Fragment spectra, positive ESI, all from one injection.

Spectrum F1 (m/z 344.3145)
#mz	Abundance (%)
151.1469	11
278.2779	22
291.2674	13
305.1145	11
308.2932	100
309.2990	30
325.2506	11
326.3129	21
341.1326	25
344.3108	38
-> The ion is C20H42NO3+. tR 5.4 min.

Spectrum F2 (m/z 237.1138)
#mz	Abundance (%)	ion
91.0555	14
119.0479	100	C8H7O+
163.0358	12
199.1267	9
235.1708	12
-> Ion formula probably C13H17O4+. This scan alone may not settle the call. tR 5.5 min.

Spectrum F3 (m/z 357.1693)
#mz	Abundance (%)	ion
119.0500	92	C8H7O+
142.0794	11
237.1116	100	C13H17O4+
238.1145	9
284.9371	5
291.2430	14
328.1280	10	C19H20O5+•
-> Ion C21H25O5+, likely [M+H]+ of C21H24O5; structure open. tR 5.5 min.

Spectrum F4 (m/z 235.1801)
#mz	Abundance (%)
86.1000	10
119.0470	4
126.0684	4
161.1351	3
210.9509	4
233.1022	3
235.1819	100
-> Ion formula probably C14H23N2O+. tR 5.5 min.

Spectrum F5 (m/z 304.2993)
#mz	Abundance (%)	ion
91.0556	7
92.0617	1
107.0765	1
127.0839	1
143.1012	1
203.0349	1
212.2379	13	C14H30N+ (C7H8 lost)
241.2730	1
302.3076	2
304.3017	100	C21H38N+ (precursor)
-> The ion is C21H38N+. This scan alone may not settle the call. tR 5.6 min.

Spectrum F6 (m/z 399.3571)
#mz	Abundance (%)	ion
296.2952	100	C19H38NO+
297.2979	20
399.3584	21	C23H47N2O3+ (precursor)
-> [M+H]+ of C23H46N2O3; probably pendecamaine, CCCCCCCCCCCCCCCC(=O)NCCC[N+](C)(C)CC(=O)[O-] or a near isomer. This scan alone may not settle the call. tR 5.8 min.
Ranked candidates for C23H46N2O3 [M+H]+: 0.76 pendecamaine, CCCCCCCCCCCCCCCC(=O)NCCC[N+](C)(C)CC(=O)[O-]; 0.24 something else

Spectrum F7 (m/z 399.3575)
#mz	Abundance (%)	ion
296.2957	100	C19H38NO+
297.2985	29
399.3600	17	C23H47N2O3+ (precursor)
-> [M+H]+ of C23H46N2O3; probably pendecamaine, CCCCCCCCCCCCCCCC(=O)NCCC[N+](C)(C)CC(=O)[O-] or a near isomer. tR 5.8 min.
Ranked candidates for C23H46N2O3 [M+H]+: 0.80 pendecamaine, CCCCCCCCCCCCCCCC(=O)NCCC[N+](C)(C)CC(=O)[O-]; 0.20 something else

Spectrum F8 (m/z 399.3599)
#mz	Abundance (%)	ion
296.2945	100	C19H38NO+
297.2974	15
399.3577	27	C23H47N2O3+ (precursor)
-> [M+H]+ of C23H46N2O3; probably pendecamaine, CCCCCCCCCCCCCCCC(=O)NCCC[N+](C)(C)CC(=O)[O-] or a near isomer. Class: Carboxylic acids and derivatives. tR 5.8 min.
Ranked candidates for C23H46N2O3 [M+H]+: 0.81 pendecamaine, CCCCCCCCCCCCCCCC(=O)NCCC[N+](C)(C)CC(=O)[O-]; 0.19 something else

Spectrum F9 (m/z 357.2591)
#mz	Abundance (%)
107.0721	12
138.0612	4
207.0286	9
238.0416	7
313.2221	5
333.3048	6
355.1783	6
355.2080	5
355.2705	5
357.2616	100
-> The ion is C18H38NaO5+. Another ion of the same compound would help confirm this. tR 5.9 min.

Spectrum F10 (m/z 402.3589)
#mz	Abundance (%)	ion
97.1028	4
113.0634	5
283.2619	86	C18H35O2+
284.2661	18
297.2973	5
402.3579	100	C23H48NO4+ (precursor)
-> Ion formula probably C23H48NO4+. This scan alone may not settle the call. tR 6.0 min.

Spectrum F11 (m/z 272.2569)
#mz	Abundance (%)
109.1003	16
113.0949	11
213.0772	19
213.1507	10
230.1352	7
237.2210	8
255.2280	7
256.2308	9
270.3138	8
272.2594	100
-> Ion formula probably C16H34NO2+. tR 6.1 min.

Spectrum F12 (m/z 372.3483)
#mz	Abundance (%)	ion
283.2628	93	C18H35O2+ (C4H11NO lost)
284.2657	17
372.3478	100	C22H46NO3+ (precursor)
-> The ion is C22H46NO3+. This scan alone may not settle the call. tR 6.1 min.

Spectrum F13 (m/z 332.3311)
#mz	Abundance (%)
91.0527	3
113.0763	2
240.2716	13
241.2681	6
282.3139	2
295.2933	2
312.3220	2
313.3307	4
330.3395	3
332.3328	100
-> The ion is C23H42N+. tR 6.1 min.

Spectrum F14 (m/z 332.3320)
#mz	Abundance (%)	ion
91.0562	5
132.1012	1
195.9724	1
240.2702	13	C16H34N+ (C7H8 lost)
241.2742	2
262.9612	1
275.0875	1
312.3296	1
330.3389	1
332.3317	100	C23H42N+ (precursor)
-> [M]+ of C23H42N: Benzyl-dimethyl-tetradecylammonium, CCCCCCCCCCCCCC[N+](C)(C)Cc1ccccc1, or an isomer much like it. This scan alone may not settle the call. tR 6.2 min.
Ranked candidates for C23H42N [M]+: 0.39 Benzyl-dimethyl-tetradecylammonium, CCCCCCCCCCCCCC[N+](C)(C)Cc1ccccc1; 0.61 something else

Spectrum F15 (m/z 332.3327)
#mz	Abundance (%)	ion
86.0936	1
91.0556	5
92.0515	1
189.1024	1
207.1180	1
212.2297	1
240.2683	12	C16H34N+ (C7H8 lost)
241.2739	3
294.1362	1
332.3316	100	C23H42N+ (precursor)
-> [M]+ of C23H42N; probably Benzyl-dimethyl-tetradecylammonium, CCCCCCCCCCCCCC[N+](C)(C)Cc1ccccc1 or a near isomer. This scan alone may not settle the call. tR 6.2 min.
Ranked candidates for C23H42N [M]+: 0.39 Benzyl-dimethyl-tetradecylammonium, CCCCCCCCCCCCCC[N+](C)(C)Cc1ccccc1; 0.61 something else

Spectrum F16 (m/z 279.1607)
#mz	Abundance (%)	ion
97.0994	12
149.0239	100	C8H5O3+
151.0754	11	C9H11O2+
205.0872	33	C12H13O3+ (C4H10O lost)
244.0403	8
261.0478	7
263.2513	8
277.2253	11
-> Ion C16H23O4+, likely [M+H]+ of C16H22O4; structure open. This scan alone may not settle the call. tR 6.2 min.
Ranked candidates for C16H22O4 [M+H]+: 0.30 Dibutyl phthalate, CCCCOC(=O)c1ccccc1C(=O)OCCCC; 0.03 Diisobutyl phthalate, CC(C)COC(=O)c1ccccc1C(=O)OCC(C)C; 0.67 something else

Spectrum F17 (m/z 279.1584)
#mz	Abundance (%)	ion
149.0244	100	C8H5O3+
150.0213	7
167.0350	13	C8H7O4+
200.0324	5
205.0847	11	C12H13O3+ (C4H10O lost)
224.1046	5
238.9689	7
255.0117	7
260.1759	5
277.2090	5
-> Ion C16H23O4+, likely [M+H]+ of C16H22O4; structure open. tR 6.2 min.
Ranked candidates for C16H22O4 [M+H]+: 0.12 Dibutyl phthalate, CCCCOC(=O)c1ccccc1C(=O)OCCCC; 0.88 something else

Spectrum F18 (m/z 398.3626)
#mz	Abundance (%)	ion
109.0975	4
245.1494	4
309.2776	84	C20H37O2+ (C4H11NO lost)
310.2784	13
398.3615	100	C24H48NO3+ (precursor)
-> Ion formula probably C24H48NO3+. tR 6.3 min.

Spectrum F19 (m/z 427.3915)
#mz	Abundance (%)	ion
324.3256	100	C21H42NO+
325.3299	23
326.3288	6
385.1712	7
427.3856	26	C25H51N2O3+ (precursor)
-> [M+H]+ of C25H50N2O3; a weak lead is carboxymethyl-dimethyl-[3-(octadecanoylamino)propyl]azanium, CCCCCCCCCCCCCCCCCC(=O)NCCC[N+](C)(C)CC(=O)[O-] or something close to it. This scan alone may not settle the call. tR 6.4 min.
Ranked candidates for C25H50N2O3 [M+H]+: 0.54 carboxymethyl-dimethyl-[3-(octadecanoylamino)propyl]azanium, CCCCCCCCCCCCCCCCCC(=O)NCCC[N+](C)(C)CC(=O)[O-]; 0.04 CC(C)CCCCCCCCCCCCCCC(=O)NCCC[N+](C)(C)CC(=O)[O-]; 0.42 something else

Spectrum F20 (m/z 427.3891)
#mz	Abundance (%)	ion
324.3264	100	C21H42NO+
325.3309	19
427.3896	29	C25H51N2O3+ (precursor)
-> [M+H]+ of C25H50N2O3; a weak lead is carboxymethyl-dimethyl-[3-(octadecanoylamino)propyl]azanium, CCCCCCCCCCCCCCCCCC(=O)NCCC[N+](C)(C)CC(=O)[O-] or something close to it. tR 6.4 min.
Ranked candidates for C25H50N2O3 [M+H]+: 0.61 carboxymethyl-dimethyl-[3-(octadecanoylamino)propyl]azanium, CCCCCCCCCCCCCCCCCC(=O)NCCC[N+](C)(C)CC(=O)[O-]; 0.04 CC(C)CCCCCCCCCCCCCCC(=O)NCCC[N+](C)(C)CC(=O)[O-]; 0.35 something else

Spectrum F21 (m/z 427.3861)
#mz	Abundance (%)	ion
324.3262	100	C21H42NO+
325.3296	24
427.3896	19	C25H51N2O3+ (precursor)
-> Ion formula probably C25H51N2O3+. This scan alone may not settle the call. tR 6.4 min.
Ranked candidates for C25H50N2O3 [M+H]+: 0.42 carboxymethyl-dimethyl-[3-(octadecanoylamino)propyl]azanium, CCCCCCCCCCCCCCCCCC(=O)NCCC[N+](C)(C)CC(=O)[O-]; 0.03 CC(C)CCCCCCCCCCCCCCC(=O)NCCC[N+](C)(C)CC(=O)[O-]; 0.55 something else

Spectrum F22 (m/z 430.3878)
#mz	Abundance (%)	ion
133.0827	6
177.0980	7
226.9463	7
289.1692	6
311.2929	76	C20H39O2+
312.2943	12
313.3077	10	C20H41O2+
325.3381	7
428.3949	6
430.3909	100	C25H52NO4+ (precursor)
-> Ion formula probably C25H52NO4+. tR 6.5 min.

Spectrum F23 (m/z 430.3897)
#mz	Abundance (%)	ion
121.1013	6	C9H13+
154.9843	8
265.1432	8
311.2939	100	C20H39O2+
312.2995	48
314.3135	7
324.3228	10
325.3364	14
428.3691	11
430.3892	93	C25H52NO4+ (precursor)
-> Ion formula probably C25H52NO4+. This scan alone may not settle the call. tR 6.5 min.

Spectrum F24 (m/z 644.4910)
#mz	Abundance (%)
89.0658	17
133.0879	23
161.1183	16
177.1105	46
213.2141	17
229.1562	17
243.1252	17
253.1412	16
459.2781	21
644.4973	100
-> Ion formula probably C32H70NO11+. This scan alone may not settle the call. tR 6.5 min.

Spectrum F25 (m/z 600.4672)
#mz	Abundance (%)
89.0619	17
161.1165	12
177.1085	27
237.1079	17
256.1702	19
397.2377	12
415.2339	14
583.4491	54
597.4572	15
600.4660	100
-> Ion formula probably C30H66NO10+. tR 6.6 min.

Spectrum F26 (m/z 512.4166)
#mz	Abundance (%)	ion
89.0631	11
133.0876	11
134.0928	9
177.1113	11	C8H17O4+
301.2774	8
327.1928	14
495.3907	64	C26H55O8+ (NH3 lost)
496.3878	10	C25H54NO8+ (CH4 lost)
510.1816	9
512.4196	100	C26H58NO8+ (precursor)
-> [M+NH4]+ of C26H54O8; a weak lead is Dodecylheptaglycol, CCCCCCCCCCCCOCCOCCOCCOCCOCCOCCOCCO or something close to it. Class: Organooxygen compounds. This scan alone may not settle the call. tR 6.6 min.
Ranked candidates for C26H54O8 [M+NH4]+: 0.62 Dodecylheptaglycol, CCCCCCCCCCCCOCCOCCOCCOCCOCCOCCOCCO; 0.38 something else

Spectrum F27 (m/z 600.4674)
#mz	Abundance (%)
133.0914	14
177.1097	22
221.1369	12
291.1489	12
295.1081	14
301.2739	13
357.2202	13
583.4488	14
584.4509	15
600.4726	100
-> The ion is C30H66NO10+. This scan alone may not settle the call. tR 6.6 min.

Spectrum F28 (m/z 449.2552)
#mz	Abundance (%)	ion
126.0248	5
183.0528	8
189.1254	7
241.1012	4
279.1705	5
331.1116	7
369.2976	100	C20H42NaO4+ (SO3 lost)
370.3004	23
410.3623	6
446.3743	7
-> [M+Na]+ of C20H42O7S; a weak lead is 2-[2-(2-tetradecoxyethoxy)ethoxy]ethyl hydrogen sulfate, CCCCCCCCCCCCCCOCCOCCOCCOS(=O)(=O)O or something close to it. tR 6.7 min.
Ranked candidates for C20H42O7S [M+Na]+: 0.56 2-[2-(2-tetradecoxyethoxy)ethoxy]ethyl hydrogen sulfate, CCCCCCCCCCCCCCOCCOCCOCCOS(=O)(=O)O; 0.44 something else

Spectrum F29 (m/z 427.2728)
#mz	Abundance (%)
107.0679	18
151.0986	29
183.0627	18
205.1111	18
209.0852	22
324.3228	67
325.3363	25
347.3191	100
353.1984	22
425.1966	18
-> The ion is C20H43O7S+. This scan alone may not settle the call. Much of the strong signal is not assigned to this ion. tR 6.7 min.

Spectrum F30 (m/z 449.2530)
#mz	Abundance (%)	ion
140.1132	5
163.0671	5
207.1391	6	C13H19O2+
210.1154	4
369.2992	100	C20H42NaO4+ (SO3 lost)
370.3038	30
380.4634	5
449.2546	15	C20H42NaO7S+ (precursor)
-> [M+Na]+ of C20H42O7S; probably 2-[2-(2-tetradecoxyethoxy)ethoxy]ethyl hydrogen sulfate, CCCCCCCCCCCCCCOCCOCCOCCOS(=O)(=O)O or a near isomer. This scan alone may not settle the call. tR 6.7 min.
Ranked candidates for C20H42O7S [M+Na]+: 0.74 2-[2-(2-tetradecoxyethoxy)ethoxy]ethyl hydrogen sulfate, CCCCCCCCCCCCCCOCCOCCOCCOS(=O)(=O)O; 0.26 something else

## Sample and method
Organism or sample type: Homo sapiens
MS platform: maXis
Preparation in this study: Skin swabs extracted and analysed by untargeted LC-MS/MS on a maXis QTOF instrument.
Material: skin swab
Clinical group: healthy
Study: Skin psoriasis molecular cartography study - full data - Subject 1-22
